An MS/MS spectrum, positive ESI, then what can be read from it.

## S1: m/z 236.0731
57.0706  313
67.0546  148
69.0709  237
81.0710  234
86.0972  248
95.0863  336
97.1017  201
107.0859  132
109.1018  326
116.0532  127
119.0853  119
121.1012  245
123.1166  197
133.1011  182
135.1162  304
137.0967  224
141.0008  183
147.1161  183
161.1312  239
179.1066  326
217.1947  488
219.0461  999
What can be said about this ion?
Tentative composition C12H14NO2S+. This scan alone may not settle the call. Observed at 16.5 min. Energy setting: 30.

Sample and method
Source: Homo sapiens
Instrument: Agilent 6545 QTOF
This injection: material: breast cancer cells; genotype: KDM2B knockdown (shKDM2B); extract: 80% methanol; strain: MDA-MB-231; chromatography: Reversed phase; Agilent InfityLab Poroshell 120 SB-C18 (100 x 2.1mm, 2.7um)
Project: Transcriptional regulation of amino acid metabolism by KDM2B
